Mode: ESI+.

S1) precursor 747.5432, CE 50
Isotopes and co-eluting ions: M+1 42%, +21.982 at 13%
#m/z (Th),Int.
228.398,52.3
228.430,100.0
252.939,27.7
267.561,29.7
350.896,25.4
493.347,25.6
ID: Best ion formula, uncertain: C34H71N10O8+. This ion alone may not settle the call. Much of the strong signal is not assigned to this ion. RT 16.0 min.

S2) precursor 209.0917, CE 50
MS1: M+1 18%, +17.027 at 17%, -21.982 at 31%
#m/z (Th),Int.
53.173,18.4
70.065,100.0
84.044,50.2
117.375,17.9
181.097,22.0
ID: Ion formula C10H13N2O3+; adduct and structure open. (p = 1.00). RT 16.0 min.
Assigned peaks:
- 70.065 = C4H8N+ loss of C6H5NO3
- 84.044 = C4H6NO+ loss of C6H7NO2
- 181.097 = C9H13N2O2+ loss of CO
Chance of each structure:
- 0.21 1,7-diazatricyclo[7.3.0.03,7]dodecane-2,6,8-trione, O=C1C2CCC(=O)N2C(=O)C2CCCN12 as [M+H]+
- 0.10 Cyclo(Pro-Glu), O=C(O)CCC1NC(=O)C2CCCN2C1=O as [M+H-H2O]+
- 0.06 PyroGlu-Pro, O=C1CCC(C(=O)N2CCCC2C(=O)O)N1 as [M+H-H2O]+
- 0.63 something else

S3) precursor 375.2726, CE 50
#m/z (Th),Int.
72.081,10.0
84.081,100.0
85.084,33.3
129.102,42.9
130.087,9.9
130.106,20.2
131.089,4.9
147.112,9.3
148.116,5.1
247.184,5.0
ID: Fragments with one fitting formula: 147.112 C6H15N2O2+, 129.102 C6H13N2O+, 84.081 C5H10N+, 72.081 C4H10N+. Often a marker: 84.081 (lysine or pipecolate immonium); isomers are possible. No formula scored well. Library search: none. The spectrum may be mixed. RT 16.0 min.

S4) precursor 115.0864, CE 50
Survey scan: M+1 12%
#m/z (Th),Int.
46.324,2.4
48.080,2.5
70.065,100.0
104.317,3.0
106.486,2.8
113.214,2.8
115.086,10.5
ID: Ion formula C5H11N2O+; adduct and structure open. Class: Carboxylic acids and derivatives. A better scan would help confirm this. (p = 0.98). RT 16.0 min.
Assigned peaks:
- 70.065 = C4H8N+ loss of CH3NO
- 115.086 = precursor
Chance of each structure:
- 0.30 Ornithine, NCCCC(N)C(=O)O as [M+H-H2O]+
- 0.08 prolinamide, NC(=O)C1CCCN1 as [M+H]+
- 0.04 3-aminopiperidin-2-one, NC1CCCNC1=O as [M+H]+
- 0.58 something else

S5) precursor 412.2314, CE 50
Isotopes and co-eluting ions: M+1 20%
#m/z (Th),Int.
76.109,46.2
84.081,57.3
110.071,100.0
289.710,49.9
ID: Tentatively lysylvalyllysine, CC(C)C(NC(=O)C(N)CCCCN)C(=O)NC(CCCCN)C(=O)O or a related isomer (C17H35N5O4, [M+K]+). Class: Polypeptides. This ion alone may not settle the call. (p = 0.59). RT 16.0 min.
Assigned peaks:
- 84.081 = C5H10N+
- 110.071 = C5H8N3+

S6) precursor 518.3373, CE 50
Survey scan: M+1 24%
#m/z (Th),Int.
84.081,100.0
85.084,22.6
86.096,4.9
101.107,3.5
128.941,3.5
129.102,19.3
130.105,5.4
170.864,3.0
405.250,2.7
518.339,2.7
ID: Ion formula C23H45N6O7+; adduct and structure open. Class: Polypeptides. The selected precursor is its M+1 isotope peak. (p = 0.98). RT 16.0 min.

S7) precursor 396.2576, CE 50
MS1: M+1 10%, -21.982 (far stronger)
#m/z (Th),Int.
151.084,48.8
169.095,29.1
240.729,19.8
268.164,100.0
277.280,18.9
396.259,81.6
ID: Ion C17H35N5NaO4+, likely [M+Na]+ of C17H35N5O4; structure open. A better scan would help confirm this. (p = 0.92). RT 16.0 min.
Assigned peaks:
- 151.084 = C6H12N2NaO+
- 169.095 = C6H14N2NaO2+
- 268.164 = C11H23N3NaO3+ loss of C6H12N2O
- 396.259 = precursor
Chance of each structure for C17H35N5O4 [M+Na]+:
- 0.22 lysylvalyllysine, CC(C)C(NC(=O)C(N)CCCCN)C(=O)NC(CCCCN)C(=O)O
- 0.78 something else

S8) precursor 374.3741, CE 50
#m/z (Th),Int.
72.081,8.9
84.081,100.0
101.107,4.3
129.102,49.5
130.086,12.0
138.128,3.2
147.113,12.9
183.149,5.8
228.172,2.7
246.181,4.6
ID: Fragments with one fitting formula: 147.113 C6H15N2O2+, 130.086 C6H12NO2+, 129.102 C6H13N2O+, 84.081 C5H10N+, 72.081 C4H10N+. Often a marker: 84.081 (lysine or pipecolate immonium); isomers are possible. Ranked ion formulas (unconfirmed): C21H48N3O2+ (88% of fragment height). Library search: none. The spectrum may be mixed. RT 16.0 min.

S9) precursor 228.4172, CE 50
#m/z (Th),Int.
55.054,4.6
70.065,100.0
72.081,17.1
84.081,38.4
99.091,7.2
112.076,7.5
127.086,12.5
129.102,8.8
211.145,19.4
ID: No formula scored well. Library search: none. The spectrum may be mixed. RT 16.0 min.

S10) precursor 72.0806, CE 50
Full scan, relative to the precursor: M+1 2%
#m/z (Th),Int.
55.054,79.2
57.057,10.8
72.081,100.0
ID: Ion formula C4H10N+; adduct and structure open. May be an in-source fragment. (p = 1.00). RT 16.0 min.
Assigned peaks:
- 55.054 = C4H7+ loss of NH3
- 72.081 = precursor

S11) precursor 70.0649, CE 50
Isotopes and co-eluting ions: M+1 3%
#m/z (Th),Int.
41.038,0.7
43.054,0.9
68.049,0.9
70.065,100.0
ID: Ion formula C4H8N+; adduct and structure open. May be an in-source fragment. (p = 0.99). RT 16.0 min.
Assigned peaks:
- 41.038 = C3H5+ loss of CH3N
- 43.054 = C3H7+ loss of HCN
- 70.065 = precursor

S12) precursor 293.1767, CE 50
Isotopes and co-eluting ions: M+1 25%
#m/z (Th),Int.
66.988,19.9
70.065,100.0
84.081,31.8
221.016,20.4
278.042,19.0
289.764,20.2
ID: Best ion formula, uncertain: C16H23N2O3+. The selected precursor is its M+2 isotope peak. (p = 0.58). RT 16.0 min.

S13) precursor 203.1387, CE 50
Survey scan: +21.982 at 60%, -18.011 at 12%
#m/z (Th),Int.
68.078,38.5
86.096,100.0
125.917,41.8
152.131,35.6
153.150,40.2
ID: Ion C9H19N2O3+, likely [M+H]+ of C9H18N2O3; structure open. RT 16.0 min.

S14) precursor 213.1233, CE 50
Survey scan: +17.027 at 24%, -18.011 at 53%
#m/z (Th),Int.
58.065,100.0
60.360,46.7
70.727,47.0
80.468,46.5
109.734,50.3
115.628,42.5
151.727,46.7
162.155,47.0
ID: Ion formula C10H17N2O3+; adduct and structure open. A better scan would help confirm this. Much of the strong signal is not assigned to this ion. RT 16.0 min.

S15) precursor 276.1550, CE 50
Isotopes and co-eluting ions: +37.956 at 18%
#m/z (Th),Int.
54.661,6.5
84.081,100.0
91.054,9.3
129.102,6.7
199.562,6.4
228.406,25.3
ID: Ion C11H22N3O5+, likely [M+H]+ of C11H21N3O5; structure open. Class: Carboxylic acids and derivatives. (p = 0.71). RT 16.0 min.
Assigned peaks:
- 84.081 = C5H10N+ loss of C6H12N2O5
- 91.054 = C7H7+ loss of C4H15N3O5
- 129.102 = C6H13N2O+ loss of C5H9NO4
Chance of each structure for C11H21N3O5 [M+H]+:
- 0.15 lysylglutamic acid, NCCCCC(N)C(=O)NC(CCC(=O)O)C(=O)O
- 0.05 gamma-Glutamyllysine, NCCCCC(NC(=O)CCC(N)C(=O)O)C(=O)O
- 0.80 something else

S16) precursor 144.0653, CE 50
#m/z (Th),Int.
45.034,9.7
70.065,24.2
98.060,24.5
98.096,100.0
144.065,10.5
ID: Ion C6H10NO3+, likely [M+H]+ of C6H9NO3; structure open. Much of the strong signal is not assigned to this ion. The spectrum may be mixed. RT 16.0 min.

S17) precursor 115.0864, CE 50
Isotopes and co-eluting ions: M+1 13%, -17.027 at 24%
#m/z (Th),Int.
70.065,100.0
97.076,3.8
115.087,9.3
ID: Ion formula C5H11N2O+; adduct and structure open. Class: Carboxylic acids and derivatives. (p = 1.00). RT 16.1 min.
Assigned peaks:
- 70.065 = C4H8N+ loss of CH3NO
- 115.087 = precursor
Chance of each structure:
- 0.27 3-aminopiperidin-2-one, NC1CCCNC1=O as [M+H]+
- 0.27 Ornithine, NCCCC(N)C(=O)O as [M+H-H2O]+
- 0.07 prolinamide, NC(=O)C1CCCN1 as [M+H]+
- 0.39 something else

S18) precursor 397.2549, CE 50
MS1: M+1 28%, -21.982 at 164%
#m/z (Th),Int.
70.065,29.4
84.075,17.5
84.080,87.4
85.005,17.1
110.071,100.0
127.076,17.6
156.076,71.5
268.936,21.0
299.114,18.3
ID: Tentatively leucylhistidyllysine, CC(C)CC(N)C(=O)NC(Cc1cnc[nH]1)C(=O)NC(CCCCN)C(=O)O or a related isomer (C18H32N6O4, [M+H]+). (p = 0.51). RT 16.1 min.
Assigned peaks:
- 70.065 = C4H8N+
- 84.080 = C5H10N+
- 110.071 = C5H8N3+
- 127.076 = C7H11O2+
- 156.076 = C6H10N3O2+

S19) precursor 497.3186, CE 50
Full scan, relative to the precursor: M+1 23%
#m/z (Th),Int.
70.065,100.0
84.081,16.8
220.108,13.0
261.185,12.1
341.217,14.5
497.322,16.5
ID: Tentatively NCCCCC(NC(=O)C1CCCN1C(=O)C(N)CCCN=C(N)N)C(=O)N1CCCC1C(=O)O or a related isomer (C22H40N8O5, [M+H]+). A better scan would help confirm this. (p = 0.50). RT 16.1 min.
Assigned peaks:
- 70.065 = C4H8N+
- 84.081 = C5H10N+
- 220.108 = C11H14N3O2+
- 341.217 = C16H29N4O4+ loss of C6H12N4O
- 497.322 = precursor
Chance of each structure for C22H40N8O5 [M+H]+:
- 0.27 NCCCCC(NC(=O)C1CCCN1C(=O)C(N)CCCN=C(N)N)C(=O)N1CCCC1C(=O)O
- 0.05 Postin, N=C(N)NCCCC(NC(=O)C(CCCCN)NC(=O)C1CCCN1C(=O)C1CCCN1)C(=O)O
- 0.68 something else

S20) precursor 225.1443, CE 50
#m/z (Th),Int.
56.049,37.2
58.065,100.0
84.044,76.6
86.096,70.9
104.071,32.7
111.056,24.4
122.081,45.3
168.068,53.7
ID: Ranked ion formulas (unconfirmed): C8H21N2O5+ (79% of fragment height). If C8H21N2O5+: fragments: 122.081 C4H12NO3+, 111.056 C5H7N2O+, 104.071 C4H10NO2+, 86.096 C5H12N+, 84.044 C4H6NO+, 58.065 C3H8N+, 56.049 C3H6N+. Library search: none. The spectrum may be mixed. RT 16.1 min.

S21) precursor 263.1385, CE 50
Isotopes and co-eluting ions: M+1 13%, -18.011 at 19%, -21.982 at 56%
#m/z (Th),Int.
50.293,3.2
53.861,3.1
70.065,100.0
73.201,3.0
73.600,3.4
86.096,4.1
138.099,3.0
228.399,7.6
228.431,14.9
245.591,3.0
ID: Best ion formula, uncertain: C14H19N2O3+. (p = 0.51). RT 16.1 min.
Assigned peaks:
- 70.065 = C4H8N+ loss of C10H11NO3
- 86.096 = C5H12N+ loss of C9H7NO3
Chance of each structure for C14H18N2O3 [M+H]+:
- 0.27 Prolylyphenylalanine, O=C(O)C(Cc1ccccc1)NC(=O)C1CCCN1
- 0.73 something else

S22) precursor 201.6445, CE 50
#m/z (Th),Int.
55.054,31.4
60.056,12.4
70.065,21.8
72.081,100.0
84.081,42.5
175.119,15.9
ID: No formula scored well. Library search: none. RT 16.1 min.

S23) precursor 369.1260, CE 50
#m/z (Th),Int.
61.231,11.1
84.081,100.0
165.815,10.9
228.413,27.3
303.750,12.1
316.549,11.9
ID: Ion C12H25N4O5S2+, likely [M+H]+ of C12H24N4O5S2; structure open. A better scan would help confirm this. (p = 0.77). RT 16.1 min.
Assigned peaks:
- 84.081 = C5H10N+
Chance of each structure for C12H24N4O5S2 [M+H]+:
- 0.17 NCCCCC(N)C(=O)NC(CSSCC(N)C(=O)O)C(=O)O (in silico)
- 0.83 something else

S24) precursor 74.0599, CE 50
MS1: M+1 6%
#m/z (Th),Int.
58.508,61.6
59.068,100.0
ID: Ion formula C3H8NO+; adduct and structure open. A better scan would help confirm this. Much of the strong signal is not assigned to this ion. RT 16.1 min.

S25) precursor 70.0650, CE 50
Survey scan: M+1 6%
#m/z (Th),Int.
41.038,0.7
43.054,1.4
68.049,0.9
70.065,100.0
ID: Ion formula C4H8N+; adduct and structure open. (p = 0.99). RT 16.1 min.
Assigned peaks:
- 41.038 = C3H5+ loss of CH3N
- 43.054 = C3H7+ loss of HCN
- 70.065 = precursor

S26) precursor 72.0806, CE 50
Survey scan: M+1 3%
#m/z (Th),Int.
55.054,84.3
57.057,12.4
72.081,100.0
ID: Ion formula C4H10N+; adduct and structure open. May be an in-source fragment. (p = 1.00). RT 16.1 min.
Assigned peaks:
- 55.054 = C4H7+ loss of NH3
- 72.081 = precursor

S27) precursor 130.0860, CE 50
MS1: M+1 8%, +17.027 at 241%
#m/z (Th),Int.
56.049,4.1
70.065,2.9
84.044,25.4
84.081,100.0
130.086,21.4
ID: [M+H]+ of C6H11NO2; best candidate, uncertain: Pipecolic acid, O=C(O)C1CCCCN1. (p = 0.70). RT 16.1 min.
Assigned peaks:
- 56.049 = C3H6N+ loss of C3H6O2
- 84.044 = C4H6NO+ loss of C2H6O
- 84.081 = C5H10N+ loss of CH2O2
- 130.086 = precursor
Chance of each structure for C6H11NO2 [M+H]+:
- 0.70 Pipecolic acid, O=C(O)C1CCCCN1
- 0.30 something else

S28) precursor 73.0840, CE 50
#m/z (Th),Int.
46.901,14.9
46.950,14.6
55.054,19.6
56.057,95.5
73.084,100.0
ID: Ion formula C4H10N+; adduct and structure open. The selected precursor is its M+1 isotope peak. RT 16.1 min.

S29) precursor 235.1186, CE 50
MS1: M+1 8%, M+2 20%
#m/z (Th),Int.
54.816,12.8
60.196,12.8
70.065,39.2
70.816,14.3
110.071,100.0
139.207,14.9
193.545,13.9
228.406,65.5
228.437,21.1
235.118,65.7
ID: [M+H]+ of C11H14N4O2, probably Cyclo(his-pro), O=C1C(Cc2cnc[nH]2)N=C(O)C2CCCN12. RT 16.1 min.

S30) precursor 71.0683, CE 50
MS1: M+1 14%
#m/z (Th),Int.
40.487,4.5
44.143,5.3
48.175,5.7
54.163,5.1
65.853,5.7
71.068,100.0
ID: Ion formula C4H8N+; adduct and structure open. The selected precursor is its M+1 isotope peak. RT 16.1 min.

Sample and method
Sample origin: Escherichia coli
Mass spectrometer: Thermo Orbitrap Exploris 240
Time: 4 h
Treatment: untreated growth control
Material: culture supernatant
Strain: clinical isolate
Project: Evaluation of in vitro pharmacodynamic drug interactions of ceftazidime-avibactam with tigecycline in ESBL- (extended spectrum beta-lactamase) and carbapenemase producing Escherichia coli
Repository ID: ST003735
